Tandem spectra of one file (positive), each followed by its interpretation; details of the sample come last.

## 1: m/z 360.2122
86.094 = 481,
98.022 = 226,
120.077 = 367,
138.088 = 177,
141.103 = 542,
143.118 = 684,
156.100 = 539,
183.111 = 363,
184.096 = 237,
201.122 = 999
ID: C16H30N3O6+; most likely C16H29N3O6 as [M+H]+. No structure assigned. This scan alone may not settle the call. (p = 0.75). Observed at 3.5 min.
Annotated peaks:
  98.022 C4H4NO2+
  156.100 C8H14NO2+
  183.111 C9H15N2O2+
  184.096 C9H14NO3+
  201.122 C9H17N2O3+

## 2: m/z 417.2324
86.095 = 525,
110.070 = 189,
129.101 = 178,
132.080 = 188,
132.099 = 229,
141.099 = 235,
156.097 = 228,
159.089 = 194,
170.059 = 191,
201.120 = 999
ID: Low-mass fragments fit 132.080 C9H10N+, 86.095 C5H12N+. Observed at 3.5 min.

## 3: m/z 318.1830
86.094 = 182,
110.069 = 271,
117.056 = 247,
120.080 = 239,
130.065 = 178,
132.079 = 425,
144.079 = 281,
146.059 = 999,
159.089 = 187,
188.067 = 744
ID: Low-mass fragments fit 144.079 C10H10N+, 132.079 C9H10N+, 120.080 C8H10N+. Observed at 3.5 min.

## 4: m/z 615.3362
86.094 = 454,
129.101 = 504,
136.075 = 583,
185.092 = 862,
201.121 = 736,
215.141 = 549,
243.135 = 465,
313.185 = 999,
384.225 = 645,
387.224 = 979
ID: Tentative composition C27H47N6O10+. This scan alone may not settle the call. (p = 0.64). Observed at 3.6 min.
Annotated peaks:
  129.101 C6H13N2O+
  136.075 C8H10NO+
  185.092 C8H13N2O3+
  201.121 C9H17N2O3+
  215.141 C15H19O+
  243.135 C16H19O2+
  387.224 C22H31N2O4+

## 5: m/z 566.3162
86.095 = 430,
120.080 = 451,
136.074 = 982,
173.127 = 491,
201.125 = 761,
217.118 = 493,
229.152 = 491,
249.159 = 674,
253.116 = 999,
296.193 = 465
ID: Tentative composition C27H44N5O8+. (p = 0.51). Observed at 3.6 min.
Possible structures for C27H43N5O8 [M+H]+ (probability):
  CC(C)CC(N)C(=O)NC(CO)C(=O)NC(CC(C)C)C(=O)NC(Cc1ccc(O)cc1)C(=O)NC(C)C(=O)O (0.21)
  not listed (0.79)
Annotated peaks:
  86.095 C5H12N+
  120.080 C8H10N+
  136.074 C8H10NO+
  173.127 C8H17N2O2+
  217.118 C9H17N2O4+
  229.152 C11H21N2O3+
  249.159 C14H21N2O2+
  253.116 C12H17N2O4+
  296.193 C15H26N3O3+

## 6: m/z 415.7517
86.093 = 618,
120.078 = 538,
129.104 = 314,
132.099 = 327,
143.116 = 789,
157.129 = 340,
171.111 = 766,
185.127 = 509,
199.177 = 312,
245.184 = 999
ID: Unknown. Observed at 3.6 min.

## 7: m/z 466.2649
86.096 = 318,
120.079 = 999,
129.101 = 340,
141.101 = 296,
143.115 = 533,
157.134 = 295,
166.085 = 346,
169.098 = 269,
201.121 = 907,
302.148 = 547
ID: Tentative composition C22H36N5O6+. This scan alone may not settle the call. (p = 0.65). Observed at 3.6 min.
Annotated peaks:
  86.096 C5H12N+
  120.079 C8H10N+
  129.101 C6H13N2O+
  141.101 C7H13N2O+
  166.085 C9H12NO2+
  201.121 C9H17N2O3+
  302.148 C16H20N3O3+

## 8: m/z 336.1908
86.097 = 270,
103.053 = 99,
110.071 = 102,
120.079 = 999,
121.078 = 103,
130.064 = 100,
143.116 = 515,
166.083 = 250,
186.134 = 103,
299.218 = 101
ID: C17H26N3O4+; most likely C17H25N3O4 as [M+H]+. No structure assigned. (p = 0.79). Observed at 3.7 min.
Possible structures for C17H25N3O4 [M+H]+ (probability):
  Gly-Leu-Phe, CC(C)CC(NC(=O)CN)C(=O)NC(Cc1ccccc1)C(=O)O (0.31)
  Leu-Gly-Phe, CC(C)CC(N)C(=O)NCC(=O)NC(Cc1ccccc1)C(=O)O (0.10)
  Gly-Ile-Phe, CCC(C)C(NC(=O)CN)C(=O)NC(Cc1ccccc1)C(=O)O (0.05)
  Val-Ala-Phe, CC(NC(=O)C(N)C(C)C)C(=O)NC(Cc1ccccc1)C(=O)O (0.05)
  Ile-Gly-Phe, CCC(C)C(N)C(=O)NCC(=O)NC(Cc1ccccc1)C(=O)O (0.03)
  not listed (0.46)
Annotated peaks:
  103.053 C8H7+
  110.071 C5H8N3+
  120.079 C8H10N+
  130.064 C9H8N+
  143.116 C7H15N2O+

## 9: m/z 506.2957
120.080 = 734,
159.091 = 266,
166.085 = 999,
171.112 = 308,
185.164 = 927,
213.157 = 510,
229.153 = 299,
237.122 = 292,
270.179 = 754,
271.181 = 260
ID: C25H40N5O6+; most likely C25H39N5O6 as [M+H]+. No structure assigned. (p = 0.85). Observed at 3.7 min.
Annotated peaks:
  120.080 C8H10N+
  159.091 C10H11N2+
  166.085 C9H12NO2+
  171.112 C8H15N2O2+
  185.164 C10H21N2O+
  213.157 C11H21N2O2+
  229.153 C11H21N2O3+
  237.122 C12H17N2O3+
  270.179 C13H24N3O3+

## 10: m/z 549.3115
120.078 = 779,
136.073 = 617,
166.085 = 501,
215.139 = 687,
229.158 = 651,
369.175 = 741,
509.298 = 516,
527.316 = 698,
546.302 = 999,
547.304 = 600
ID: Unknown. Observed at 3.7 min.

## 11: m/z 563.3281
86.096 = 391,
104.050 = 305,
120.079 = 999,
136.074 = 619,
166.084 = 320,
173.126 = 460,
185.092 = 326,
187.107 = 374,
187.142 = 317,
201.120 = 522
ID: Low-mass fragments fit 86.096 C5H12N+. Observed at 3.7 min.

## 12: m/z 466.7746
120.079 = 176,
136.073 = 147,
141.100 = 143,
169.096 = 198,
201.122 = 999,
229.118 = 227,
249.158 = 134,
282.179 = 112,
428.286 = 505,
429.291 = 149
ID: Low-mass fragments fit 120.079 C8H10N+. Observed at 3.7 min.

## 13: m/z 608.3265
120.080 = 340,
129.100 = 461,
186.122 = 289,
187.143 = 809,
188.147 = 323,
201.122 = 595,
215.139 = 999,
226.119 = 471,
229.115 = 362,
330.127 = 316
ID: Tentative composition C29H46N5O9+. (p = 0.59). Observed at 3.8 min.
Annotated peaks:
  120.080 C8H10N+
  186.122 C8H16N3O2+
  187.143 C9H19N2O2+
  201.122 C9H17N2O3+
  215.139 C13H17N3+•

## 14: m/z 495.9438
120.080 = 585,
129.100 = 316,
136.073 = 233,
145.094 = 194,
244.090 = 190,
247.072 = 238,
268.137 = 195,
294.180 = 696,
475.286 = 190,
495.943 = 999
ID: Low-mass fragments fit 120.080 C8H10N+. Observed at 3.9 min.

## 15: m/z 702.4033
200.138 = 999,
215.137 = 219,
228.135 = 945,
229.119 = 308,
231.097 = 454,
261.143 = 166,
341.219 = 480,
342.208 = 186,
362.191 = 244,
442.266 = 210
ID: C31H56N7O11+; most likely C31H55N7O11 as [M+H]+. No structure assigned. (p = 0.89). Observed at 3.9 min.
Annotated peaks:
  200.138 C9H18N3O2+
  215.137 C10H19N2O3+
  229.119 C15H17O2+
  341.219 C21H29N2O2+

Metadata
Organism: Homo sapiens
Instrument: maXis
Preparation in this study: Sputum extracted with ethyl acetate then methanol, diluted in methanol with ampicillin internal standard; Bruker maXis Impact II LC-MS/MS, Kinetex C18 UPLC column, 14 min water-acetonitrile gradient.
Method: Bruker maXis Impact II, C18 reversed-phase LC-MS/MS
Clinical group: cystic fibrosis
Extract: ethyl acetate and methanol
Material: sputum
Dataset: Longitudinal CF Sputum Samples
